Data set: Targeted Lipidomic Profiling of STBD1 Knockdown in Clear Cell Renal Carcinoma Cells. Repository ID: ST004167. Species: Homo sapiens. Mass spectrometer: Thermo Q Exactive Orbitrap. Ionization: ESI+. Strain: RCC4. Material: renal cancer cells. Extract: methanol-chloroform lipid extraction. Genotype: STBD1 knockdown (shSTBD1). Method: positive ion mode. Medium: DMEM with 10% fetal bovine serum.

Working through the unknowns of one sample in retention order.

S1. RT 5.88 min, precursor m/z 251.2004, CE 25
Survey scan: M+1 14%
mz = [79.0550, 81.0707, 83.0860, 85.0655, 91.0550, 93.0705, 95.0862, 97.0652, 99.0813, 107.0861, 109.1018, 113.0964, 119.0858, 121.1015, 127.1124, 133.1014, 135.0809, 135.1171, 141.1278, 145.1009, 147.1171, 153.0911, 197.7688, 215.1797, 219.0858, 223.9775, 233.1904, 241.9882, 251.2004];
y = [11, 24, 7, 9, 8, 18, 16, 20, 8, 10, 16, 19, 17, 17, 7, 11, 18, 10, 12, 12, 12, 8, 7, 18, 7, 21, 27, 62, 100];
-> The ion is C16H27O2+.
Assigned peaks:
  m/z 251.2004 C16H27O2+ (precursor)
  m/z 233.1904 C16H25O+ (loss of H2O)
  m/z 215.1797 C16H23+ (loss of 2 H2O)
  m/z 153.0911 C9H13O2+ (loss of C7H14)
  m/z 147.1171 C11H15+
  m/z 141.1278 C9H17O+
  m/z 135.1171 C10H15+
  m/z 135.0809 C9H11O+
  m/z 133.1014 C10H13+
  m/z 127.1124 C8H15O+
  m/z 121.1015 C9H13+
  m/z 119.0858 C9H11+
  m/z 113.0964 C7H13O+
  m/z 109.1018 C8H13+
  m/z 107.0861 C8H11+
  m/z 99.0813 C6H11O+
  m/z 97.0652 C6H9O+
  m/z 95.0862 C7H11+
  m/z 93.0705 C7H9+
  m/z 91.0550 C7H7+
  m/z 85.0655 C5H9O+
  m/z 83.0860 C6H11+
  m/z 81.0707 C6H9+
  m/z 79.0550 C6H7+

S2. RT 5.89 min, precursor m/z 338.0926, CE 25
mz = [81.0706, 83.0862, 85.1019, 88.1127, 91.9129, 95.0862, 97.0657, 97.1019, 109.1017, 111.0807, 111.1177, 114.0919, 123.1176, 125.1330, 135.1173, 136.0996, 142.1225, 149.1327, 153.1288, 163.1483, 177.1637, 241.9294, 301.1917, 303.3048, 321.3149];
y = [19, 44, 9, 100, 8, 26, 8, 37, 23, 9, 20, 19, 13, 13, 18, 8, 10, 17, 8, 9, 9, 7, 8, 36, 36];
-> Fragments with one fitting formula: 135.1173 C10H15+, 125.1330 C9H17+, 123.1176 C9H15+, 114.0919 C6H12NO+, 111.1177 C8H15+, 111.0807 C7H11O+, 109.1017 C8H13+, 97.1019 C7H13+, 97.0657 C6H9O+, 95.0862 C7H11+, 88.1127 C5H14N+, 85.1019 C6H13+, 83.0862 C6H11+, 81.0706 C6H9+. The spectrum may be mixed.

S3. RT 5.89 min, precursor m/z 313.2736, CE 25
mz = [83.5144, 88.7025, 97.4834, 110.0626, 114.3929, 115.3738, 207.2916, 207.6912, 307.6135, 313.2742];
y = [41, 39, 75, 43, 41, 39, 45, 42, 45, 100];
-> The ion is C19H37O3+. This scan alone may not settle the call. Much of the strong signal is not assigned to this ion. The spectrum may be mixed.

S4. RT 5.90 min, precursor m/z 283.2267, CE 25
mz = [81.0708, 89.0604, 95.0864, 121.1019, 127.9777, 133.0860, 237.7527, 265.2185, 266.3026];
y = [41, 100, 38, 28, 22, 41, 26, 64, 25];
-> Likely formula C17H30O3 ([M+H]+, ion C17H31O3+). The spectrum may be mixed.
Assigned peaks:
  m/z 265.2185 C17H29O2+ (loss of H2O)
  m/z 121.1019 C9H13+
  m/z 95.0864 C7H11+
  m/z 81.0708 C6H9+

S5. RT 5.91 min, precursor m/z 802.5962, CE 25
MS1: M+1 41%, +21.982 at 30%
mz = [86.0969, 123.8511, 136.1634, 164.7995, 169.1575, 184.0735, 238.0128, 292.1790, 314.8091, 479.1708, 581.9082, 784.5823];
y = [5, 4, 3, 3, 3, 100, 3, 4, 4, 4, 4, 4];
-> Probably PC 36:2;O, C44H84NO9P, as [M+H]+. This scan alone may not settle the call.
Assigned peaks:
  m/z 184.0735 C5H15NO4P+
  m/z 86.0969 C5H12N+

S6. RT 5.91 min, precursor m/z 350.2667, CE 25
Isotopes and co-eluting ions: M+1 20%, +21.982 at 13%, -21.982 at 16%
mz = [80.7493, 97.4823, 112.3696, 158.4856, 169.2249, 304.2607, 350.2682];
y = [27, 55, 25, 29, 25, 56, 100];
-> Tentative composition C19H37NNaO3+. This scan alone may not settle the call. Much of the strong signal is not assigned to this ion.

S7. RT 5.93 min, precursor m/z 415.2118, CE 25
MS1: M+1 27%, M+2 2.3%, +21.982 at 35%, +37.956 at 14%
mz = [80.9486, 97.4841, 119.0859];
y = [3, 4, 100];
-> Tentative composition C24H31O6+.
Assigned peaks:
  m/z 119.0859 C9H11+
Ranked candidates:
  Schizandrin, COc1cc2c(c(OC)c1OC)-c1c(cc(OC)c(OC)c1OC)CC(C)(O)C(C)C2 as [M+H-H2O]+ 14%
  Dimethyldibenzylidene sorbitol, Cc1ccc(C2OC3COC(c4ccc(C)c(C)c4)OC3C(C(O)CO)O2)cc1C as [M+H]+ 7%
  CCc1ccc(C2OC3COC(c4ccc(CC)cc4)OC3C(C(O)CO)O2)cc1 as [M+H]+ 5%
  something else 74%

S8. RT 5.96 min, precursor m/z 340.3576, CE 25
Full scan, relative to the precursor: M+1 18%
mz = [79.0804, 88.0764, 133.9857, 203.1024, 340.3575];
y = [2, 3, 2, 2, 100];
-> The ion is C22H46NO+. This scan alone may not settle the call.

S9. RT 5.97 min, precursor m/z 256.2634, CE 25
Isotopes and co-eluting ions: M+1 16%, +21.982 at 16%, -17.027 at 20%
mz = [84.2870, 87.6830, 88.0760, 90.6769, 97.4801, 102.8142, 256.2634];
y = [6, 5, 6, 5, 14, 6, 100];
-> The ion is C16H34NO+. This scan alone may not settle the call.

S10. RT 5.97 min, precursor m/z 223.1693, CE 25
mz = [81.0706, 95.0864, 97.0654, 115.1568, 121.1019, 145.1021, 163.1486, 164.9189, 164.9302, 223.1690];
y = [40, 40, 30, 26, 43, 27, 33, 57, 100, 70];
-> Tentative composition C14H23O2+. The spectrum may be mixed.
Assigned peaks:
  m/z 223.1690 C14H23O2+ (precursor)
  m/z 163.1486 C12H19+ (loss of C2H4O2)
  m/z 145.1021 C11H13+ (loss of C3H10O2)
  m/z 121.1019 C9H13+
  m/z 97.0654 C6H9O+
  m/z 95.0864 C7H11+
  m/z 81.0706 C6H9+
Ranked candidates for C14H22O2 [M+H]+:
  (1-methyl-4-propan-2-yl-2-bicyclo[2.2.2]oct-5-enyl) acetate, CC(=O)OC1CC2(C(C)C)C=CC1(C)CC2 11%
  methyl 4-(4-methylpent-3-enyl)cyclohex-3-ene-1-carboxylate, COC(=O)C1CC=C(CCC=C(C)C)CC1 7%
  1-(4,6-dimethylcyclohex-3-en-1-yl)but-3-enyl acetate, C=CCC(OC(C)=O)C1CC=C(C)CC1C 4%
  something else 78%

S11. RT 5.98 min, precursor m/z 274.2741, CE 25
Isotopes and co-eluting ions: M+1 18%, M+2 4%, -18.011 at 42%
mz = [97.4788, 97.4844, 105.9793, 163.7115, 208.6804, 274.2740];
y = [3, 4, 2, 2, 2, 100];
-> Tentative composition C16H36NO2+. This scan alone may not settle the call.

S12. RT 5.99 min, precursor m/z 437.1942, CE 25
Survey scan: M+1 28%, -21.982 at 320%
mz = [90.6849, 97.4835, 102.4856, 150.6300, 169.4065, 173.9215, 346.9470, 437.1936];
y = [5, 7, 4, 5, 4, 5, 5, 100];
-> Tentative composition C24H30NaO6+. This ion alone may not settle the call.

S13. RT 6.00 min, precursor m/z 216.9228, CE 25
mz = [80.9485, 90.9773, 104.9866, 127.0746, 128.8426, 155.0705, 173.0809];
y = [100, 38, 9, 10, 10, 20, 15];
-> Reads as salt cluster ion (C2H2O4ClNa4+).

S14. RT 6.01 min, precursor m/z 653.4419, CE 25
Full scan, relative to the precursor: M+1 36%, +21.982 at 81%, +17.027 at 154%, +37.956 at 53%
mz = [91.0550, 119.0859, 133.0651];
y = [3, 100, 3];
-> Tentative composition C40H61O7+. This ion alone may not settle the call.
Assigned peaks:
  m/z 119.0859 C9H11+

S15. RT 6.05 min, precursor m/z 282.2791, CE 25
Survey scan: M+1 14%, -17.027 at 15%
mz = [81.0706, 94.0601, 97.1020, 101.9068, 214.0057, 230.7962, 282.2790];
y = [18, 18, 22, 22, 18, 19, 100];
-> Tentative composition C18H36NO+.

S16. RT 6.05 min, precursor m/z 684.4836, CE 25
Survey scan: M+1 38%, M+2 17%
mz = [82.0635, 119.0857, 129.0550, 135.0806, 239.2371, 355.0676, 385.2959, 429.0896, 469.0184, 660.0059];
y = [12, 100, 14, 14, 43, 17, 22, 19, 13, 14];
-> Fragments with one fitting formula: 135.0806 C9H11O+, 129.0550 C6H9O3+, 119.0857 C9H11+.
